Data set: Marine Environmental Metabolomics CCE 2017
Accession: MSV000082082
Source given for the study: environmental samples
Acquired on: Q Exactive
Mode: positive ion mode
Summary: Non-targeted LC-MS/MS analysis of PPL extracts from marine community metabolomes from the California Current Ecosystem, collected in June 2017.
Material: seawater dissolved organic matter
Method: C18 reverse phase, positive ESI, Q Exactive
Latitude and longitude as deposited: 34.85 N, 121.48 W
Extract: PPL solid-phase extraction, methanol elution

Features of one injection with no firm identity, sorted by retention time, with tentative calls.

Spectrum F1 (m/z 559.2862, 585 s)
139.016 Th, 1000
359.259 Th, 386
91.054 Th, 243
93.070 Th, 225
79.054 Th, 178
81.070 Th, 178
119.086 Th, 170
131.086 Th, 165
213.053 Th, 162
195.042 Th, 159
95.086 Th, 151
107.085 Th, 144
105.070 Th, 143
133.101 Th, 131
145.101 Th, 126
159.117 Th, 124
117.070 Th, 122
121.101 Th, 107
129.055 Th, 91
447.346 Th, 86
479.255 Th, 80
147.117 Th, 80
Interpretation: Low-mass fragments fit 159.117 C12H15+, 147.117 C11H15+, 131.086 C10H11+, 129.055 C6H9O3+, 121.101 C9H13+, 119.086 C9H11+, 117.070 C9H9+, 107.085 C8H11+, 105.070 C8H9+, 95.086 C7H11+, 93.070 C7H9+, 91.054 C7H7+, 81.070 C6H9+, 79.054 C6H7+. Possible markers: 91.054 (benzyl or tropylium).

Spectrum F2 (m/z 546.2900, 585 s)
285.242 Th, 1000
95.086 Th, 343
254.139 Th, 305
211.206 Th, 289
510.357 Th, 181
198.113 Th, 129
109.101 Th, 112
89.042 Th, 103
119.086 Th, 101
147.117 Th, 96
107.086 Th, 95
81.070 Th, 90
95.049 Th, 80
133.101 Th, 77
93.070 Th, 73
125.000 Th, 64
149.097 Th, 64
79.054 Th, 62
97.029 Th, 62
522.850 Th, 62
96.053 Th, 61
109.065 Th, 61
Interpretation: Low-mass fragments fit 149.097 C10H13O+, 147.117 C11H15+, 119.086 C9H11+, 109.101 C8H13+, 109.065 C7H9O+, 107.086 C8H11+, 97.029 C5H5O2+, 95.086 C7H11+, 95.049 C6H7O+, 93.070 C7H9+, 81.070 C6H9+, 79.054 C6H7+.

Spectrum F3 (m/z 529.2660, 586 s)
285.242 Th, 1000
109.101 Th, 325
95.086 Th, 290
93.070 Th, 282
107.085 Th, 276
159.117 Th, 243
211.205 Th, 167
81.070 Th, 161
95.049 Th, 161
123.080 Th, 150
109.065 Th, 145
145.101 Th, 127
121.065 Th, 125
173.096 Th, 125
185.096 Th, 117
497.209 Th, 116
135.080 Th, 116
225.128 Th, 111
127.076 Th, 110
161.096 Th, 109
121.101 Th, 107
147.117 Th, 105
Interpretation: Low-mass fragments fit 159.117 C12H15+, 147.117 C11H15+, 135.080 C9H11O+, 127.076 C7H11O2+, 123.080 C8H11O+, 121.101 C9H13+, 121.065 C8H9O+, 109.101 C8H13+, 109.065 C7H9O+, 107.085 C8H11+, 95.086 C7H11+, 95.049 C6H7O+, 93.070 C7H9+, 81.070 C6H9+.

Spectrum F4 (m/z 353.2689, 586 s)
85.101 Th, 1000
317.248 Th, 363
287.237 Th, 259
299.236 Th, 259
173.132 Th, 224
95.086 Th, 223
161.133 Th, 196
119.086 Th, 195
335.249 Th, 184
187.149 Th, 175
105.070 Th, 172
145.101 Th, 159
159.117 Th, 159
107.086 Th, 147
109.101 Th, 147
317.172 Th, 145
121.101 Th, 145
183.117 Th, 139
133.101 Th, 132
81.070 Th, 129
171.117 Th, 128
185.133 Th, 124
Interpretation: Low-mass fragments fit 161.133 C12H17+, 121.101 C9H13+, 119.086 C9H11+, 109.101 C8H13+, 107.086 C8H11+, 105.070 C8H9+, 95.086 C7H11+, 85.101 C6H13+, 81.070 C6H9+.

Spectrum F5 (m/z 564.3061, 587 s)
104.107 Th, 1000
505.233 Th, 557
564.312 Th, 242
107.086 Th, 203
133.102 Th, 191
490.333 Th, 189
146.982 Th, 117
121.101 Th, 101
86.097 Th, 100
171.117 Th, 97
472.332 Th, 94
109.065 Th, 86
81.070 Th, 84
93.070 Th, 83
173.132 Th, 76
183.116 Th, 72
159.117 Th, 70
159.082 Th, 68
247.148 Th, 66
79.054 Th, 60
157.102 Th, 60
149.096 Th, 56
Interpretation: Low-mass fragments fit 159.117 C12H15+, 149.096 C10H13O+, 121.101 C9H13+, 109.065 C7H9O+, 107.086 C8H11+, 104.107 C5H14NO+, 93.070 C7H9+, 86.097 C5H12N+, 81.070 C6H9+, 79.054 C6H7+. Possible markers: 104.107 (choline).

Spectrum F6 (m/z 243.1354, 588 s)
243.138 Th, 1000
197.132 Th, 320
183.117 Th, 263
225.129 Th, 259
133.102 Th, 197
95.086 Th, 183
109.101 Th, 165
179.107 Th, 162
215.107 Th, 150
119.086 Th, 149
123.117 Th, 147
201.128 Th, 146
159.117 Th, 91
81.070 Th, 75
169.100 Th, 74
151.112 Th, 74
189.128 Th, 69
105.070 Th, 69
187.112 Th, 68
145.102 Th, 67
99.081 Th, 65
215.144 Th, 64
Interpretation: Low-mass fragments fit 159.117 C12H15+, 151.112 C10H15O+, 123.117 C9H15+, 119.086 C9H11+, 109.101 C8H13+, 105.070 C8H9+, 99.081 C6H11O+, 95.086 C7H11+, 81.070 C6H9+.

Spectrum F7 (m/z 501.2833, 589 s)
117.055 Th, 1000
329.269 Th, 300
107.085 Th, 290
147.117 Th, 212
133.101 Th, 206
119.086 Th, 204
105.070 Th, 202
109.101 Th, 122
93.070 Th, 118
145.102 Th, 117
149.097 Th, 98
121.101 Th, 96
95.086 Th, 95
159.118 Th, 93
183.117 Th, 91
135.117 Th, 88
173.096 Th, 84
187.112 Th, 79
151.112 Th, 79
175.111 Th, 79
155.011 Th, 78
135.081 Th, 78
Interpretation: Low-mass fragments fit 151.112 C10H15O+, 149.097 C10H13O+, 147.117 C11H15+, 135.117 C10H15+, 135.081 C9H11O+, 121.101 C9H13+, 119.086 C9H11+, 117.055 C5H9O3+, 109.101 C8H13+, 107.085 C8H11+, 105.070 C8H9+, 95.086 C7H11+, 93.070 C7H9+.

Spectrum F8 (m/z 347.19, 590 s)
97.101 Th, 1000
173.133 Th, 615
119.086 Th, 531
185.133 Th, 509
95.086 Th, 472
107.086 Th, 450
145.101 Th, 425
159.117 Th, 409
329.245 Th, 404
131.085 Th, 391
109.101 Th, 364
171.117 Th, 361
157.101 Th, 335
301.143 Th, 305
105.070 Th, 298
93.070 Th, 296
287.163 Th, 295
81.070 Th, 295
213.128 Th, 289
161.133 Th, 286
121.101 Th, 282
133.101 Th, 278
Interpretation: Low-mass fragments fit 173.133 C13H17+, 161.133 C12H17+, 159.117 C12H15+, 131.085 C10H11+, 121.101 C9H13+, 119.086 C9H11+, 109.101 C8H13+, 107.086 C8H11+, 105.070 C8H9+, 97.101 C7H13+, 95.086 C7H11+, 93.070 C7H9+, 81.070 C6H9+.

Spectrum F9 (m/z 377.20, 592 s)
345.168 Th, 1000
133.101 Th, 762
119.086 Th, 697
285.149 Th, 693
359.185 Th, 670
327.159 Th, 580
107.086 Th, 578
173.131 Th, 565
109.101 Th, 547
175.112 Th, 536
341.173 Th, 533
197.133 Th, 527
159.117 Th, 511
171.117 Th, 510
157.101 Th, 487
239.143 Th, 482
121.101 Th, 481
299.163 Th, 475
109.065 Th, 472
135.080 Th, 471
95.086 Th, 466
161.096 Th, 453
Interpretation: Reads as calcium adduct ion (CaC17H36NO3Cl+). Confidence 0.51.

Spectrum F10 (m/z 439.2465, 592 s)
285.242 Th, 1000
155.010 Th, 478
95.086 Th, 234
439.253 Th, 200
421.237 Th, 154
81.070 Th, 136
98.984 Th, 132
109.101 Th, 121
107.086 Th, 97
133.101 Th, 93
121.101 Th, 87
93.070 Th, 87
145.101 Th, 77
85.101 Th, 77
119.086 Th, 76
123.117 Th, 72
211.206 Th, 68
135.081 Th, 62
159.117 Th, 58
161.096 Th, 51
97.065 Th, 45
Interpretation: Low-mass fragments fit 159.117 C12H15+, 135.081 C9H11O+, 123.117 C9H15+, 121.101 C9H13+, 119.086 C9H11+, 109.101 C8H13+, 107.086 C8H11+, 95.086 C7H11+, 93.070 C7H9+, 85.101 C6H13+, 81.070 C6H9+.

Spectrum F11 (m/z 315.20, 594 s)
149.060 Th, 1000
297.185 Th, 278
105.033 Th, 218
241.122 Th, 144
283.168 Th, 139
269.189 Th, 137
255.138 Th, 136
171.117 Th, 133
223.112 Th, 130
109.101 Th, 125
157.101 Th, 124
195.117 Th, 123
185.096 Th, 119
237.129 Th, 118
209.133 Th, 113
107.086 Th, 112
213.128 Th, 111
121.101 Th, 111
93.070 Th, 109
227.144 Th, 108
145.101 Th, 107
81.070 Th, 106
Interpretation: Reads as calcium adduct ion (CaC16H34NCl+). Confidence 0.51.

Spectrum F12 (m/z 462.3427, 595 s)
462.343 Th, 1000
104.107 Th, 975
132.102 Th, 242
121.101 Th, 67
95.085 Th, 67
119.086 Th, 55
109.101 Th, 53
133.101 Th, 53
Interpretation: Low-mass fragments fit 132.102 C6H14NO2+, 121.101 C9H13+, 119.086 C9H11+, 109.101 C8H13+, 104.107 C5H14NO+, 95.085 C7H11+. Possible markers: 104.107 (choline).

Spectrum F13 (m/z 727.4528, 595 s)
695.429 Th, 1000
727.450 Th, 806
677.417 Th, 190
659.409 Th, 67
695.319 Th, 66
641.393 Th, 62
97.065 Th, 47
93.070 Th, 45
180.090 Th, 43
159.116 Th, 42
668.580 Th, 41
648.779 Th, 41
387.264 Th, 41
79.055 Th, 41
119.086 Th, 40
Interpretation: Not annotated.

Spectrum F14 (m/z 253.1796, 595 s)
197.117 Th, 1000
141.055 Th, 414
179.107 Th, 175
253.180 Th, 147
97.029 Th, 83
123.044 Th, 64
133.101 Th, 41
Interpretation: Low-mass fragments fit 141.055 C7H9O3+, 123.044 C7H7O2+, 97.029 C5H5O2+.

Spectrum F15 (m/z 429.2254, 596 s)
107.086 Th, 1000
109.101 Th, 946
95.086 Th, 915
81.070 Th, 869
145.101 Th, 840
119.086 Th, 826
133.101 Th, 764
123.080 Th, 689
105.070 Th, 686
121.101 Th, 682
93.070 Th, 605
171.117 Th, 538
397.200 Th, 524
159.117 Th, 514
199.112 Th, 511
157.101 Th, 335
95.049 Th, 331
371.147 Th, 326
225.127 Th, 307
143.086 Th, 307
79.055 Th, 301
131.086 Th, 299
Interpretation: Low-mass fragments fit 159.117 C12H15+, 143.086 C11H11+, 131.086 C10H11+, 123.080 C8H11O+, 121.101 C9H13+, 119.086 C9H11+, 109.101 C8H13+, 107.086 C8H11+, 105.070 C8H9+, 95.086 C7H11+, 95.049 C6H7O+, 93.070 C7H9+, 81.070 C6H9+, 79.055 C6H7+.

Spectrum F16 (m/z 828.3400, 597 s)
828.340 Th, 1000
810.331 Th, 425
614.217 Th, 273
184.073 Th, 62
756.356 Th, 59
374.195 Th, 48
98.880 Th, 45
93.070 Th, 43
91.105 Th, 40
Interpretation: Low-mass fragments fit 93.070 C7H9+.

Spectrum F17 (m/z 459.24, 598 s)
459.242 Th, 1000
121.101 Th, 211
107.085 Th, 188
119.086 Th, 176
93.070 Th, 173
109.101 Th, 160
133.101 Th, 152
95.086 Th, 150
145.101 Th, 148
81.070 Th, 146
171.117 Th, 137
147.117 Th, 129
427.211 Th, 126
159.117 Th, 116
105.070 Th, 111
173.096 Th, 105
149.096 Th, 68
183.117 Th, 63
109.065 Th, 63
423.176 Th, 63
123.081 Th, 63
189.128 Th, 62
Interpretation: Low-mass fragments fit 159.117 C12H15+, 149.096 C10H13O+, 147.117 C11H15+, 123.081 C8H11O+, 121.101 C9H13+, 119.086 C9H11+, 109.101 C8H13+, 109.065 C7H9O+, 107.085 C8H11+, 105.070 C8H9+, 95.086 C7H11+, 93.070 C7H9+, 81.070 C6H9+.

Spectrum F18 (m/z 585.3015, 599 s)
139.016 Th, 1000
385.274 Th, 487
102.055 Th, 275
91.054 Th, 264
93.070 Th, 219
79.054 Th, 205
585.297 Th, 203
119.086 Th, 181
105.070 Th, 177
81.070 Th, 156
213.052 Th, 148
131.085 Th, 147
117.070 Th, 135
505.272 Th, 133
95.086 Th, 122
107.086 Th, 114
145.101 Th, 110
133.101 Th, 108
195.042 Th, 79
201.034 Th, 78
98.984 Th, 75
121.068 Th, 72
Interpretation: Tentative composition C29H47NO9P+. The selected precursor is its M+1 isotope peak. Confidence 0.58.

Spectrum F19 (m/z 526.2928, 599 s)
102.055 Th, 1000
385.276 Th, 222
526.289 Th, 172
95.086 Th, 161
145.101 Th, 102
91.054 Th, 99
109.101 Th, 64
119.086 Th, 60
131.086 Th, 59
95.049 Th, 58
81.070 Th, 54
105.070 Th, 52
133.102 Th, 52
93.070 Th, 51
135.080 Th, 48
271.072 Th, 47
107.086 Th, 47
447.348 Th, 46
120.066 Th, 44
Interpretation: Low-mass fragments fit 131.086 C10H11+, 119.086 C9H11+, 109.101 C8H13+, 105.070 C8H9+, 102.055 C4H8NO2+, 95.086 C7H11+, 95.049 C6H7O+, 93.070 C7H9+, 91.054 C7H7+, 81.070 C6H9+. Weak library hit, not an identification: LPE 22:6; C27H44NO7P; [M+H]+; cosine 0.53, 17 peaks.

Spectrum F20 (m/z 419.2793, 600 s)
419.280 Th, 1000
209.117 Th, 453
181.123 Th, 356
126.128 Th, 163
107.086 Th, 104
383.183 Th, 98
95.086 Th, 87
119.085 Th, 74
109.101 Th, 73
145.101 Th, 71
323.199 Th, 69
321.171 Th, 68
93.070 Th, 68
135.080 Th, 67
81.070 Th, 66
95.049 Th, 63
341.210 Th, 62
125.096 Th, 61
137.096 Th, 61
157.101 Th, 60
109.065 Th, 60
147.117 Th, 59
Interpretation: Low-mass fragments fit 147.117 C11H15+, 137.096 C9H13O+, 135.080 C9H11O+, 126.128 C8H16N+, 125.096 C8H13O+, 119.085 C9H11+, 109.101 C8H13+, 109.065 C7H9O+, 107.086 C8H11+, 95.086 C7H11+, 95.049 C6H7O+, 93.070 C7H9+, 81.070 C6H9+.

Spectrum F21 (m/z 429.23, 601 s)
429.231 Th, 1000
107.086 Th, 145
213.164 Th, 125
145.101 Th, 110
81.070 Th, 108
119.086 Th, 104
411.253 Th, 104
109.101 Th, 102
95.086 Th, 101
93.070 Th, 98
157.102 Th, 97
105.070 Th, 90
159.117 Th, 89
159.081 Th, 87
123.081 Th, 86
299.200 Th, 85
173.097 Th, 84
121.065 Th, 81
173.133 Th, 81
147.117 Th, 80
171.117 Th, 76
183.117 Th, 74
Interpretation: Low-mass fragments fit 173.133 C13H17+, 159.117 C12H15+, 147.117 C11H15+, 123.081 C8H11O+, 121.065 C8H9O+, 119.086 C9H11+, 109.101 C8H13+, 107.086 C8H11+, 105.070 C8H9+, 95.086 C7H11+, 93.070 C7H9+, 81.070 C6H9+.

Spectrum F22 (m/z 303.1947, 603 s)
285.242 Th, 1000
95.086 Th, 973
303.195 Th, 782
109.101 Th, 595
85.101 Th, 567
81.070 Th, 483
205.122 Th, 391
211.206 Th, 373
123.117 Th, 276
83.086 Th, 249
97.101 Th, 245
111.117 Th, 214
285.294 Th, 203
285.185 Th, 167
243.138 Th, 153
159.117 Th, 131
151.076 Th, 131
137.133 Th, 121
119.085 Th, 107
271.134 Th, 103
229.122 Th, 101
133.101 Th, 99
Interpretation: Low-mass fragments fit 159.117 C12H15+, 151.076 C9H11O2+, 137.133 C10H17+, 123.117 C9H15+, 119.085 C9H11+, 111.117 C8H15+, 109.101 C8H13+, 97.101 C7H13+, 95.086 C7H11+, 85.101 C6H13+, 83.086 C6H11+, 81.070 C6H9+.
